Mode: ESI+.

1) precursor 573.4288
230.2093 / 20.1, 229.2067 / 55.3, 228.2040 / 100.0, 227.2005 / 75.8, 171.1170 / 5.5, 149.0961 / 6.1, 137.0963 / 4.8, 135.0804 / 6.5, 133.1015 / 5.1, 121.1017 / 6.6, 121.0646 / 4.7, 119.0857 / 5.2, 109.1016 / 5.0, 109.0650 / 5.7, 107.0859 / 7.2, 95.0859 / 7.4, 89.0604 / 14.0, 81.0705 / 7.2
By mass alone: 171.1170 C13H15+, 119.0857 C9H11+, 109.1016 C8H13+, 109.0650 C7H9O+, 107.0859 C8H11+, 95.0859 C7H11+. tR 630 s.

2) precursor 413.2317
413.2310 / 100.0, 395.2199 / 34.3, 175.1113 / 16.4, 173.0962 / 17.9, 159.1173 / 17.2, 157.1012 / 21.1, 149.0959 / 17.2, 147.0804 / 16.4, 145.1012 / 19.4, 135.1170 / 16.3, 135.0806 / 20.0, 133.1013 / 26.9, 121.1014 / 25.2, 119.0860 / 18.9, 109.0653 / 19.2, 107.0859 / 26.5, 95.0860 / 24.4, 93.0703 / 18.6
Ion formula C25H33O5+; adduct and structure open. Estimated probability 1.00. tR 590 s.
Peak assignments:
  93.0703 C7H9+
  95.0860 C7H11+
  107.0859 C8H11+
  109.0653 C7H9O+
  119.0860 C9H11+
  135.1170 C10H15+
  147.0804 C10H11O+
  157.1012 C12H13+
  175.1113 C12H15O+
  413.2310 C25H33O5+ precursor

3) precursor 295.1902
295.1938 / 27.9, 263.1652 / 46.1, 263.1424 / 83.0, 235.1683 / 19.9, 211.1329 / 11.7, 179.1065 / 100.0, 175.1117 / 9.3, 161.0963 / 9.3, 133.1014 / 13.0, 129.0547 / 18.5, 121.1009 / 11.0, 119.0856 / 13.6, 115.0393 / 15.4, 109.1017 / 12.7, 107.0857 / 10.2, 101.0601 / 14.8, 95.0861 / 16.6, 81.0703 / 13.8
Ion C17H27O4+, likely [M+H]+ of C17H26O4; structure open. Estimated probability 0.79. tR 638 s.
Peak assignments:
  81.0703 C6H9+
  95.0861 C7H11+
  101.0601 C5H9O2+
  107.0857 C8H11+
  109.1017 C8H13+
  115.0393 C5H7O3+
  119.0856 C9H11+
  129.0547 C6H9O3+
  175.1117 C12H15O+
  179.1065 C11H15O2+
  211.1329 C12H19O3+ (C5H8O lost)
  263.1652 C16H23O3+ (CH4O lost)
  295.1938 C17H27O4+ precursor

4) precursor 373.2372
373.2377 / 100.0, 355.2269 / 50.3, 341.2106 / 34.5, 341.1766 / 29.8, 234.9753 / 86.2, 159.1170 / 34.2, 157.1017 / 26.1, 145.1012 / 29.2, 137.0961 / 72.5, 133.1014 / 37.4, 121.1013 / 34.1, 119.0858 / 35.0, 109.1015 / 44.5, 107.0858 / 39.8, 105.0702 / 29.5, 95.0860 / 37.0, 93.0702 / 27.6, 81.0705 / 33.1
Ion formula C23H33O4+; adduct and structure open. Estimated probability 0.99. tR 612 s.
Structure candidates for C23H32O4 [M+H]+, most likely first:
  0.06 CC(=O)OC1CCC2(C)C(CCC3C4CC=C(C(C)=O)C4(C)CC(=O)C32)C1
  0.05 COC1OC23C=CC4C1(CCC1(C)C(=O)CCC41C)C2CCC(=O)C3(C)C
  0.04 C=C1C2CC=C3C4(C)CCCC(C)(C(=O)OC)C4CCC3(C2)C1OC(C)=O
  0.85 none of these
Peak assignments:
  81.0705 C6H9+
  93.0702 C7H9+
  95.0860 C7H11+
  105.0702 C8H9+
  107.0858 C8H11+
  109.1015 C8H13+
  119.0858 C9H11+
  137.0961 C9H13O+
  157.1017 C12H13+
  341.2106 C22H29O3+ (CH4O lost)
  355.2269 C23H31O3+ (H2O lost)
  373.2377 C23H33O4+ precursor

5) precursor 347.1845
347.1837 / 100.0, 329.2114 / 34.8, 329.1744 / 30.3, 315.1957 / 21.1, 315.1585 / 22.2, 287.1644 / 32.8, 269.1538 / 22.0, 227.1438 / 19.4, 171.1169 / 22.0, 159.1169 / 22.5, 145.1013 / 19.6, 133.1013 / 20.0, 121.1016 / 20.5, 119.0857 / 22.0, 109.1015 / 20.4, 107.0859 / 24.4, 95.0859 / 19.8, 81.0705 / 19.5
Ion formula C20H27O5+; adduct and structure open. Estimated probability 0.99. tR 582 s.
Peak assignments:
  81.0705 C6H9+
  95.0859 C7H11+
  107.0859 C8H11+
  109.1015 C8H13+
  119.0857 C9H11+
  171.1169 C13H15+
  227.1438 C16H19O+
  269.1538 C18H21O2+ (C2H6O3 lost)
  287.1644 C18H23O3+ (C2H4O2 lost)
  315.1585 C19H23O4+ (CH4O lost)
  329.1744 C20H25O4+ (H2O lost)
  347.1837 C20H27O5+ precursor

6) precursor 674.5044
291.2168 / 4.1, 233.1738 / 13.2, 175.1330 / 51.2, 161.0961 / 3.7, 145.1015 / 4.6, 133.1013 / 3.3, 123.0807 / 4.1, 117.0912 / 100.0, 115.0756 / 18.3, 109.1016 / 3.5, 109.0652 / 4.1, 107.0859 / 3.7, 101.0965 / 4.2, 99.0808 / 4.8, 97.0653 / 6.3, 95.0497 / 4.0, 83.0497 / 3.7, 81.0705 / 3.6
Tentatively PPG (11), CC(O)COC(C)COC(C)COC(C)COC(C)COC(C)COC(C)COC(C)COC(C)COC(C)COC(C)CO (C33H68O12, [M+NH4]+). Likely class: Organooxygen compounds. Estimated probability 0.67. tR 565 s.
Structure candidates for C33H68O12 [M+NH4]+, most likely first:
  0.67 PPG (11), CC(O)COC(C)COC(C)COC(C)COC(C)COC(C)COC(C)COC(C)COC(C)COC(C)COC(C)CO
  0.33 none of these
Peak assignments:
  95.0497 C6H7O+
  97.0653 C6H9O+
  99.0808 C6H11O+
  101.0965 C6H13O+
  109.0652 C7H9O+
  115.0756 C6H11O2+
  117.0912 C6H13O2+
  175.1330 C9H19O3+
  291.2168 C15H31O5+

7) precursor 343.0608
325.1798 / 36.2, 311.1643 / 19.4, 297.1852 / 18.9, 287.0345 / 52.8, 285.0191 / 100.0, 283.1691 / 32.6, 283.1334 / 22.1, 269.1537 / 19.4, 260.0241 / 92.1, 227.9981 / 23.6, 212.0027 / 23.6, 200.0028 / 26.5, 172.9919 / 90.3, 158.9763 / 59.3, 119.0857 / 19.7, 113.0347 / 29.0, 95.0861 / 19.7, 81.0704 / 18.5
Best ion formula, uncertain: C15H17Cl2N2O3+. Another ion of the same compound would help confirm this. Estimated probability 0.57. tR 577 s.
Peak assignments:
  81.0704 C6H9+
  95.0861 C7H11+
  113.0347 C4H5N2O2+
  119.0857 C9H11+
  158.9763 C7H5Cl2+
  172.9919 C8H7Cl2+
  200.0028 C9H8Cl2N+
  212.0027 C10H8Cl2N+
  227.9981 C10H8Cl2NO+
  260.0241 C11H12Cl2NO2+ (C4H5NO lost)
  285.0191 C12H11Cl2N2O2+ (C3H6O lost)
  287.0345 C12H13Cl2N2O2+ (C3H4O lost)

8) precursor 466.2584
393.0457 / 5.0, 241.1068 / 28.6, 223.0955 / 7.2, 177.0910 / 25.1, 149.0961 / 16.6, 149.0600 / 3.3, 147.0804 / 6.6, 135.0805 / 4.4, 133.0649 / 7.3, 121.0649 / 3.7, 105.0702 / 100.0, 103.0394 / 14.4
Ion C28H36NO5+, likely [M+NH4]+ of C28H32O5; structure open. Estimated probability 0.85. tR 619 s.
Peak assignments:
  103.0394 C4H7O3+
  105.0702 C8H9+
  133.0649 C9H9O+
  147.0804 C10H11O+
  177.0910 C11H13O2+
  241.1068 C12H17O5+

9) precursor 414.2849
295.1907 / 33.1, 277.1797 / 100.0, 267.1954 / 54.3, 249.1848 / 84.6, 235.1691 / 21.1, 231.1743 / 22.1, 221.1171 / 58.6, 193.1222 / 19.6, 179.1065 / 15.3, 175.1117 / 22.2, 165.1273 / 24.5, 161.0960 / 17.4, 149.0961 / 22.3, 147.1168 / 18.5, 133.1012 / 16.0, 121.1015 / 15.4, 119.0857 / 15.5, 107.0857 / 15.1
Ion C22H40NO6+, likely [M+NH4]+ of C22H36O6; structure open. Estimated probability 0.92. tR 604 s.
Peak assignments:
  107.0857 C8H11+
  119.0857 C9H11+
  147.1168 C11H15+
  165.1273 C11H17O+
  175.1117 C12H15O+
  179.1065 C11H15O2+
  193.1222 C12H17O2+
  221.1171 C13H17O3+
  235.1691 C15H23O2+
  249.1848 C16H25O2+
  267.1954 C16H27O3+
  295.1907 C17H27O4+

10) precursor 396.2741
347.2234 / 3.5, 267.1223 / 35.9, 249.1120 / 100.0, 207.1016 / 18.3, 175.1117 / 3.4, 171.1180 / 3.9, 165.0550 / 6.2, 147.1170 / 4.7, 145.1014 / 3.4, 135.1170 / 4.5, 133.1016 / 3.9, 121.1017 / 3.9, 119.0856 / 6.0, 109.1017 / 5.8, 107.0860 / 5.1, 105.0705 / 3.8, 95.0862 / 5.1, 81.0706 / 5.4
Ion C22H38NO5+, likely [M+NH4]+ of C22H34O5; structure open. Some main peaks are unassigned, so the spectrum may be mixed. tR 636 s.

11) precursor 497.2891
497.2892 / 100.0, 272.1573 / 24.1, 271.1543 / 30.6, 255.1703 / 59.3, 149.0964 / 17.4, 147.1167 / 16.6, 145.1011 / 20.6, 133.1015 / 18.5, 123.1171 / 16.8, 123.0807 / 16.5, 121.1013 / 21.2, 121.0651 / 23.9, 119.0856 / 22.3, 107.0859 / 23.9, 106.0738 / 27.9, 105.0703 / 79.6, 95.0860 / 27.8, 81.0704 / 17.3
Tentatively Cucurbitacin I, CC(C)(O)C=CC(=O)C(C)(O)C1C(O)CC2(C)C3CC=C4C(C=C(O)C(=O)C4(C)C)C3(C)C(=O)CC12C (C30H42O7, [M+H-H2O]+). Estimated probability 0.61. tR 622 s.
Structure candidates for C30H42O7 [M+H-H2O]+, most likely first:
  0.61 Cucurbitacin I, CC(C)(O)C=CC(=O)C(C)(O)C1C(O)CC2(C)C3CC=C4C(C=C(O)C(=O)C4(C)C)C3(C)C(=O)CC12C
  0.39 none of these
Peak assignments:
  81.0704 C6H9+
  95.0860 C7H11+
  105.0703 C8H9+
  107.0859 C8H11+
  119.0856 C9H11+
  121.0651 C8H9O+
  123.1171 C9H15+
  147.1167 C11H15+
  271.1543 C14H23O5+
  497.2892 C30H41O6+ precursor

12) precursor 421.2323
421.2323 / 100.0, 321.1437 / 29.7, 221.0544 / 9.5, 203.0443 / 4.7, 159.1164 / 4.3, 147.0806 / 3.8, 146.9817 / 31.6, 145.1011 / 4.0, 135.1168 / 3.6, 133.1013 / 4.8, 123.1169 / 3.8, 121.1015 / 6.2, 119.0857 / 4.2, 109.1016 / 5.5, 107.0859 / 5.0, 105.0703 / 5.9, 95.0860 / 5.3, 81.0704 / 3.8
Likely Tri(butoxyethyl)phosphate, CCCCOCCOP(=O)(OCCOCCCC)OCCOCCCC (C18H39O7P, [M+Na]+). Likely class: Organic phosphoric acids and derivatives. Estimated probability 0.78. tR 620 s.
Structure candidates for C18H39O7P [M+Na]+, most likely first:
  0.78 Tri(butoxyethyl)phosphate, CCCCOCCOP(=O)(OCCOCCCC)OCCOCCCC
  0.06 tris[2-(2-methylpropoxy)ethyl] phosphate, CC(C)COCCOP(=O)(OCCOCC(C)C)OCCOCC(C)C
  0.16 none of these
Peak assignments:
  81.0704 C6H9+
  95.0860 C7H11+
  105.0703 C8H9+
  107.0859 C8H11+
  109.1016 C8H13+
  119.0857 C9H11+
  123.1169 C9H15+
  135.1168 C10H15+
  146.9817 C2H5NaO4P+
  147.0806 C10H11O+
  203.0443 C6H13NaO4P+
  221.0544 C6H15NaO5P+
  321.1437 C12H27NaO6P+
  421.2323 C18H39NaO7P+ precursor

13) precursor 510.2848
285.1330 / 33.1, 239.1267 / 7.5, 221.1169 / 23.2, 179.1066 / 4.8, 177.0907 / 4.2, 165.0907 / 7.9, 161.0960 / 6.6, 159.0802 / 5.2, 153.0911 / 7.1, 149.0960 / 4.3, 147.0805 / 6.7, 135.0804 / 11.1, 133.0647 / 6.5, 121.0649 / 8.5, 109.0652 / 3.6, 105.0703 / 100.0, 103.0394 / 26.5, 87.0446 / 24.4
Candidate ion formulas, none certain: C30H40NO6+ 0.82. Under C30H40NO6+: fragments: 285.1330 C14H21O6+, 221.1169 C13H17O3+, 179.1066 C11H15O2+, 177.0907 C11H13O2+, 165.0907 C10H13O2+, 159.0802 C11H11O+, 153.0911 C9H13O2+, 147.0805 C10H11O+, 133.0647 C9H9O+, 121.0649 C8H9O+, 105.0703 C8H9+, 103.0394 C4H7O3+, 87.0446 C4H7O2+. tR 618 s.

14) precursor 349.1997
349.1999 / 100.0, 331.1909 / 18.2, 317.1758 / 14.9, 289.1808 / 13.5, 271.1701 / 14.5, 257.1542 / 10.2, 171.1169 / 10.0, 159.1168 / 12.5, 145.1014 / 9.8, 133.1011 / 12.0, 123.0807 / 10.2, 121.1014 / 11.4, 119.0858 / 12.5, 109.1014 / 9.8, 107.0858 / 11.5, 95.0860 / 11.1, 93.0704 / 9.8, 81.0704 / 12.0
Ion C20H29O5+, likely [M+H]+ of C20H28O5; structure open. Estimated probability 0.77. tR 577 s.
Peak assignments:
  81.0704 C6H9+
  93.0704 C7H9+
  95.0860 C7H11+
  107.0858 C8H11+
  109.1014 C8H13+
  119.0858 C9H11+
  171.1169 C13H15+
  257.1542 C17H21O2+ (C3H8O3 lost)
  271.1701 C18H23O2+ (C2H6O3 lost)
  289.1808 C18H25O3+ (C2H4O2 lost)
  317.1758 C19H25O4+ (CH4O lost)
  331.1909 C20H27O4+ (H2O lost)
  349.1999 C20H29O5+ precursor

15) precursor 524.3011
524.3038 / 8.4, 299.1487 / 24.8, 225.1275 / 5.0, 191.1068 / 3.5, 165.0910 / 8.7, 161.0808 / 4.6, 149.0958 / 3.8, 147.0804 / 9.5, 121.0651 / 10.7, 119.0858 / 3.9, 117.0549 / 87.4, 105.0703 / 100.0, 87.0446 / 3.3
By mass alone: 121.0651 C8H9O+, 117.0549 C5H9O3+, 105.0703 C8H9+. Candidate ion formulas, none certain: C31H42NO6+ 0.32. tR 640 s.

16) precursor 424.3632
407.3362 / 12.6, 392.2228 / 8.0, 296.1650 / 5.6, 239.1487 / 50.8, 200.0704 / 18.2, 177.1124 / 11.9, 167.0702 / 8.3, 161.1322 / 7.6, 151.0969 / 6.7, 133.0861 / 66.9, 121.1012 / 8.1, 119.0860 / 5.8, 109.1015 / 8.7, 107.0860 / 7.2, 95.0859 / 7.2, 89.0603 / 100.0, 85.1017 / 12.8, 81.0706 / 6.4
Likely Laureth-5, CCCCCCCCCCCCOCCOCCOCCOCCOCCO or a close isomer (C22H46O6, [M+NH4]+). Likely class: Organooxygen compounds. Estimated probability 0.74. tR 644 s.
Structure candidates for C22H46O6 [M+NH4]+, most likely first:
  0.74 Laureth-5, CCCCCCCCCCCCOCCOCCOCCOCCOCCO
  0.26 none of these
Peak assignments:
  81.0706 C6H9+
  85.1017 C6H13+
  95.0859 C7H11+
  107.0860 C8H11+
  109.1015 C8H13+
  119.0860 C9H11+
  151.0969 C6H15O4+
  161.1322 C12H17+
  239.1487 C10H23O6+
  407.3362 C22H47O6+ (NH3 lost)

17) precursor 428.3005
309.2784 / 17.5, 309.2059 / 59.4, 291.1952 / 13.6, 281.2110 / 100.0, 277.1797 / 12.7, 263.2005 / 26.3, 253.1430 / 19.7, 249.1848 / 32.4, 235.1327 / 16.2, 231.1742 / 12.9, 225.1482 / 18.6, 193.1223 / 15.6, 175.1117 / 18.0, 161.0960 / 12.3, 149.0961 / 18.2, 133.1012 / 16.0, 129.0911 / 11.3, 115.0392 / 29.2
Ion C23H42NO6+, likely [M+NH4]+ of C23H38O6; structure open. Estimated probability 0.87. tR 634 s.
Peak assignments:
  115.0392 C5H7O3+
  129.0911 C7H13O2+
  175.1117 C12H15O+
  193.1223 C12H17O2+
  225.1482 C13H21O3+
  231.1742 C16H23O+
  235.1327 C14H19O3+
  249.1848 C16H25O2+
  253.1430 C14H21O4+
  263.2005 C17H27O2+
  281.2110 C17H29O3+
  309.2059 C18H29O4+
  309.2784 C20H37O2+

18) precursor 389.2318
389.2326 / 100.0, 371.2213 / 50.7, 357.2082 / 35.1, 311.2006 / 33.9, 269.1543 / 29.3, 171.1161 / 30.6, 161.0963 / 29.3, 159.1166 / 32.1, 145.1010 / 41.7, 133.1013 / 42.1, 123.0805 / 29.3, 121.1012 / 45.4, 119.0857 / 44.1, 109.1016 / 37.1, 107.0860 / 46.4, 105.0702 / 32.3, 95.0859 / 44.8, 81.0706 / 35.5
Ion formula C23H33O5+; adduct and structure open. This scan alone may not settle the call. Estimated probability 0.98. tR 586 s.
Peak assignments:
  81.0706 C6H9+
  95.0859 C7H11+
  105.0702 C8H9+
  107.0860 C8H11+
  109.1016 C8H13+
  119.0857 C9H11+
  171.1161 C13H15+
  269.1543 C18H21O2+
  311.2006 C21H27O2+ (C2H6O3 lost)
  371.2213 C23H31O4+ (H2O lost)
  389.2326 C23H33O5+ precursor

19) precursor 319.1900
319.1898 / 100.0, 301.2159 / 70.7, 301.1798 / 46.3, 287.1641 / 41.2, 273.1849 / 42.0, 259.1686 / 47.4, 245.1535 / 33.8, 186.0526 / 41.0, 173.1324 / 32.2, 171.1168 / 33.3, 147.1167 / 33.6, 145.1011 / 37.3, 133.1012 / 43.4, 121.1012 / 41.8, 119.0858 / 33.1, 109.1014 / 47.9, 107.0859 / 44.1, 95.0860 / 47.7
Ion formula C19H27O4+; adduct and structure open. Estimated probability 1.00. tR 589 s.
Peak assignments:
  95.0860 C7H11+
  107.0859 C8H11+
  109.1014 C8H13+
  119.0858 C9H11+
  147.1167 C11H15+
  171.1168 C13H15+
  173.1324 C13H17+
  245.1535 C16H21O2+ (C3H6O2 lost)
  259.1686 C17H23O2+ (C2H4O2 lost)
  273.1849 C18H25O2+ (CH2O2 lost)
  287.1641 C18H23O3+ (CH4O lost)
  301.1798 C19H25O3+ (H2O lost)
  319.1898 C19H27O4+ precursor

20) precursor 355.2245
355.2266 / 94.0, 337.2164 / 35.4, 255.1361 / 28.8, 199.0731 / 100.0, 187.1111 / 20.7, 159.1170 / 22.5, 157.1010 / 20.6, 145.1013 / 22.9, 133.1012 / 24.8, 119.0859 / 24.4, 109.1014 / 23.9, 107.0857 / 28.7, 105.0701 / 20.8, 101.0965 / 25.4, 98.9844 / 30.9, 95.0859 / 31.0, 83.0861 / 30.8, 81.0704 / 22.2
Ion C16H36O6P+, likely [M+H]+ of C16H35O6P; structure open. Estimated probability 0.83. tR 615 s.
Structure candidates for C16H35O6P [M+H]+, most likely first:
  0.21 CCCCOCCOP(=O)(OCCCC)OCCOCCCC (in silico)
  0.79 none of these
Peak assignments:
  81.0704 C6H9+
  83.0861 C6H11+
  95.0859 C7H11+
  98.9844 H4O4P+
  101.0965 C6H13O+
  105.0701 C8H9+
  107.0857 C8H11+
  109.1014 C8H13+
  119.0859 C9H11+
  157.1010 C12H13+
  187.1111 C13H15O+
  199.0731 C6H16O5P+
  255.1361 C10H24O5P+
  355.2266 C16H36O6P+ precursor

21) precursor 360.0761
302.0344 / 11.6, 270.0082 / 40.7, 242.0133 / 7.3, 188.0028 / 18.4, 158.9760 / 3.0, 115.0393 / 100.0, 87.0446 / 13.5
Best ion formula, uncertain: C16H20Cl2NO4+. Estimated probability 0.56. tR 567 s.
Peak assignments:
  87.0446 C4H7O2+
  115.0393 C5H7O3+
  188.0028 C8H8Cl2N+
  242.0133 C11H10Cl2NO+
  270.0082 C12H10Cl2NO2+ (C4H10O2 lost)
  302.0344 C13H14Cl2NO3+ (C3H6O lost)

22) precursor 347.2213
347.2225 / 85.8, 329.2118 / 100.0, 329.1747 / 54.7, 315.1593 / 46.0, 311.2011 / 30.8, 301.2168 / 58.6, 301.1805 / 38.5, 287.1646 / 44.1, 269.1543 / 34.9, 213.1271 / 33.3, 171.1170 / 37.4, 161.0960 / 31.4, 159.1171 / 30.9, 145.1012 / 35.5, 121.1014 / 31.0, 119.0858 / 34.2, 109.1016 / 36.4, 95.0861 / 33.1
Ion C21H31O4+, likely [M+H]+ of C21H30O4; structure open. Estimated probability 0.79. tR 569 s.
Peak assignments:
  95.0861 C7H11+
  109.1016 C8H13+
  119.0858 C9H11+
  171.1170 C13H15+
  213.1271 C15H17O+
  269.1543 C18H21O2+ (C3H10O2 lost)
  287.1646 C18H23O3+ (C3H8O lost)
  301.1805 C19H25O3+ (C2H6O lost)
  301.2168 C20H29O2+ (CH2O2 lost)
  311.2011 C21H27O2+ (2 H2O lost)
  329.2118 C21H29O3+ (H2O lost)
  347.2225 C21H31O4+ precursor

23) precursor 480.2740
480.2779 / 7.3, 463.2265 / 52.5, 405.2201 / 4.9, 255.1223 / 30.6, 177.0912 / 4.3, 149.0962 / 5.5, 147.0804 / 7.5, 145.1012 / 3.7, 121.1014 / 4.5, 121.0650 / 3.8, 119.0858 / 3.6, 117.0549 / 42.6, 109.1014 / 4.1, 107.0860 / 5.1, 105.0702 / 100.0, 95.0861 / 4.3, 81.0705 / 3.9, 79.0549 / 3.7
Ion C29H38NO5+, likely [M+NH4]+ of C29H34O5; structure open. Estimated probability 0.85. tR 644 s.
Peak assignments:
  95.0861 C7H11+
  105.0702 C8H9+
  107.0860 C8H11+
  109.1014 C8H13+
  117.0549 C5H9O3+
  147.0804 C10H11O+
  177.0912 C11H13O2+
  255.1223 C13H19O5+
  480.2779 C29H38NO5+ precursor

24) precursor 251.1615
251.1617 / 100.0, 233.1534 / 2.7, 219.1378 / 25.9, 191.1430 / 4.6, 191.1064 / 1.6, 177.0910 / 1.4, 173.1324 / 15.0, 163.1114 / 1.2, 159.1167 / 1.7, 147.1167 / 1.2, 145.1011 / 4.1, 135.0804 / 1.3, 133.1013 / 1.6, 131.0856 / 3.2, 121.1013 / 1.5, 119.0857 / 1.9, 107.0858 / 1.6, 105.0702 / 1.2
Ion formula C13H24NaO3+; adduct and structure open. Another ion of the same compound would help confirm this. tR 564 s.

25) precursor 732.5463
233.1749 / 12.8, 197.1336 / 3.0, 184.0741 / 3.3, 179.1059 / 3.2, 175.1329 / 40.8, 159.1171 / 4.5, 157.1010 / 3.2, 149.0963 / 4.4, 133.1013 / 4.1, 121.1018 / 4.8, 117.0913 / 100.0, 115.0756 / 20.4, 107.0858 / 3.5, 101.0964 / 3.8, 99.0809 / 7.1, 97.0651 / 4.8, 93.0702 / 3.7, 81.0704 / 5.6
Tentatively PPG (12), CC(O)COC(C)COC(C)COC(C)COC(C)COC(C)COC(C)COC(C)COC(C)COC(C)COC(C)COC(C)CO (C36H74O13, [M+NH4]+). Likely class: Organooxygen compounds. Estimated probability 0.65. tR 585 s.
Structure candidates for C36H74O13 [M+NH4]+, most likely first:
  0.65 PPG (12), CC(O)COC(C)COC(C)COC(C)COC(C)COC(C)COC(C)COC(C)COC(C)COC(C)COC(C)COC(C)CO
  0.05 OCCCOCCCOCCCOCCCOCCCOCCCOCCCOCCCOCCCOCCCOCCCOCCCO
  0.30 none of these
Peak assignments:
  81.0704 C6H9+
  97.0651 C6H9O+
  99.0809 C6H11O+
  115.0756 C6H11O2+
  117.0913 C6H13O2+
  175.1329 C9H19O3+
  233.1749 C12H25O4+

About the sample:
Source given for the study: environmental samples
Acquired on: Q Exactive
Preparation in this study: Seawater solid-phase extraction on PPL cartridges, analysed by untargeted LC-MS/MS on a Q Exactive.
Sample: extract: PPL solid-phase extraction; material: coastal sea water DOM
Dataset: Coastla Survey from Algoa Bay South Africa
